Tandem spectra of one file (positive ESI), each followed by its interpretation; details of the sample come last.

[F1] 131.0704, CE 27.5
mz 57.0708 abund 37 C4H9+; mz 67.0550 abund 74 C5H7+; mz 68.0503 abund 40; mz 71.0499 abund 21 C4H7O+; mz 85.0654 abund 15 C5H9O+; mz 85.0845 abund 10; mz 86.0607 abund 100; mz 95.0497 abund 48 C6H7O+; mz 113.0601 abund 29 C6H9O2+; mz 113.0794 abund 23
Which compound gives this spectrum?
Best ion formula, uncertain: C6H11O3+. This spectrum alone may not be enough to confirm it. Estimated probability 0.84.

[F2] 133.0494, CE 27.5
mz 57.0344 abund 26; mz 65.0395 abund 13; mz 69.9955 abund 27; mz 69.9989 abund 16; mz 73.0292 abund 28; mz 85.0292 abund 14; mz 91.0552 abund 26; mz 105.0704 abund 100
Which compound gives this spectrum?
Composition C5H9O4+; not identified further. Much of the strong signal is not assigned to this ion.

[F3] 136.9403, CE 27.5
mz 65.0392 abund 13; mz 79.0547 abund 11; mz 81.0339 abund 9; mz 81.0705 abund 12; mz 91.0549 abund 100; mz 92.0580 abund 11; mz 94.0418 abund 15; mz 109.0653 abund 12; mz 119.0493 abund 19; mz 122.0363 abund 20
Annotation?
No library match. No confident formula.

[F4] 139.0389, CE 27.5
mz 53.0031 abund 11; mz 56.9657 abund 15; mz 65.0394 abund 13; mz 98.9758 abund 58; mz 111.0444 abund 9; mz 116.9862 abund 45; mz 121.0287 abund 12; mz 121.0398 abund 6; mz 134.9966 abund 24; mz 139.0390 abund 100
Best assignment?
Best ion formula, uncertain: C7H7O3+. This spectrum alone may not be enough to confirm it. Much of the strong signal is not assigned to this ion.

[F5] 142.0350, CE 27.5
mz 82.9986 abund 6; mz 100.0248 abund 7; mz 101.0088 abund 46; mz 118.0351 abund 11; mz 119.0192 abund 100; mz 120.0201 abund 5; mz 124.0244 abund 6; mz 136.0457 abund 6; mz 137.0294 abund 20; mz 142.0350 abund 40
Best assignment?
Reads as magnesium adduct ion (MgC4H8NO3+). Estimated probability 0.95.

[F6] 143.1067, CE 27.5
mz 55.0551 abund 100 C4H7+; mz 56.0584 abund 2; mz 69.0707 abund 19 C5H9+; mz 83.0861 abund 3; mz 87.0809 abund 2; mz 97.1016 abund 80 C7H13+; mz 102.9685 abund 4; mz 120.9789 abund 4; mz 128.0623 abund 5; mz 139.0179 abund 3
Best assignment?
Best ion formula, uncertain: C8H15O2+. This spectrum alone may not be enough to confirm it. Estimated probability 0.68.
Chance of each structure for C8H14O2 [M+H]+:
CCCC1CCCC(=O)O1 0.16
gamma-Octanolactone, CCCCC1CCC(=O)O1 0.08
other 0.76

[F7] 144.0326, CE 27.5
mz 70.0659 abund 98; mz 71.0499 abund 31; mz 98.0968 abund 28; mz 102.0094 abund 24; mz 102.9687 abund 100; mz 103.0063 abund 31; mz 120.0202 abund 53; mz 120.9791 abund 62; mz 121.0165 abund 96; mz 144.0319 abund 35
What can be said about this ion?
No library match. No confident formula.

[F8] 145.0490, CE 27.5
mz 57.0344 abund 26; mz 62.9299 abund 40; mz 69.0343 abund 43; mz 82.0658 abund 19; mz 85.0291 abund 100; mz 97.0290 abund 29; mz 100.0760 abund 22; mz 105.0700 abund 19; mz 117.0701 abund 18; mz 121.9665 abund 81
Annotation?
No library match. No confident formula. Mass differences fit C2H4O2 to 85.0291.

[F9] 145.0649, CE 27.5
mz 57.0343 abund 5 C3H5O+; mz 81.0706 abund 5; mz 82.0657 abund 7; mz 85.0655 abund 18; mz 91.0548 abund 6 C7H7+; mz 100.0762 abund 9; mz 115.0546 abund 15 C9H7+; mz 117.0702 abund 50 C9H9+; mz 121.9665 abund 8; mz 145.0649 abund 100 C10H9O+ (precursor)
What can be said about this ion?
Ion C10H9O+, likely [M+H]+ of C10H8O; structure open. Estimated probability 0.83.

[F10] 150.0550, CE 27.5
mz 104.0498 abund 8 C7H6N+; mz 122.0321 abund 2; mz 132.0444 abund 100 C8H6NO+; mz 133.0480 abund 3
Annotation?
Tentatively 3H-indole-2,3-diol, OC1=Nc2ccccc2C1O (C8H7NO2, [M+H]+). Estimated probability 0.56.
Chance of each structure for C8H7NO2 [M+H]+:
3H-indole-2,3-diol, OC1=Nc2ccccc2C1O 0.56
2-formylphenylformamide, O=CNc1ccccc1C=O 0.05
other 0.39

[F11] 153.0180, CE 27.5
mz 51.0238 abund 4 C4H3+; mz 79.0185 abund 36 C5H3O+; mz 79.0549 abund 2; mz 97.0290 abund 5 C5H5O2+; mz 107.0132 abund 8; mz 121.0287 abund 5; mz 125.0236 abund 12 C6H5O3+; mz 135.0442 abund 12; mz 143.0340 abund 28; mz 153.0183 abund 100 C7H5O4+ (precursor)
Best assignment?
Likely Gallic acid, O=C(O)c1cc(O)c(O)c(O)c1 (C7H6O5, [M+H-H2O]+). Estimated probability 0.76.
Chance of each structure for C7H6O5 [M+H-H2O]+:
Gallic acid, O=C(O)c1cc(O)c(O)c(O)c1 0.76
other 0.24

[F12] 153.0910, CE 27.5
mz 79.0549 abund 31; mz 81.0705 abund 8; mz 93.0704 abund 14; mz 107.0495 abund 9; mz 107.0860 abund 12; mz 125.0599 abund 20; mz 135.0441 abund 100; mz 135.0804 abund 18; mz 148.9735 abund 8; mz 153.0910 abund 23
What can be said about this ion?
Composition C9H13O2+; not identified further.

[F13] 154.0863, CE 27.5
mz 55.0552 abund 4 C4H7+; mz 57.0708 abund 5 C4H9+; mz 72.9379 abund 4; mz 81.0706 abund 7 C6H9+; mz 109.0652 abund 5 C7H9O+; mz 113.9640 abund 4; mz 131.9615 abund 3; mz 148.9736 abund 5; mz 149.9721 abund 5; mz 154.0863 abund 100 C8H12NO2+ (precursor)
Annotation?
Best ion formula, uncertain: C8H12NO2+. This spectrum alone may not be enough to confirm it. Estimated probability 0.81.

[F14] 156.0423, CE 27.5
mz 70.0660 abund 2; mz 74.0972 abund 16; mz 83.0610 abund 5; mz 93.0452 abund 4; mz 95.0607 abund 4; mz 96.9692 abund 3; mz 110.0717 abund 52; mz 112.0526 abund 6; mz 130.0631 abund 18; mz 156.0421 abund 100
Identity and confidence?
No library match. No confident formula. Mass differences fit CO2 to 112.0526. Low-mass fragments fit 93.0452 C5H5N2+.

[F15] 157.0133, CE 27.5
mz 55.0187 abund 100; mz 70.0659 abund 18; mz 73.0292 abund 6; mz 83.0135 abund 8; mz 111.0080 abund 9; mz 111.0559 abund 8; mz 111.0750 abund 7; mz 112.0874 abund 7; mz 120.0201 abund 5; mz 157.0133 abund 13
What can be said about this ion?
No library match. No confident formula. Low-mass fragments fit 111.0080 C5H3O3+.

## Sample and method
Study organism: Ardisia japonica
Instrument: Q Exactive
Study: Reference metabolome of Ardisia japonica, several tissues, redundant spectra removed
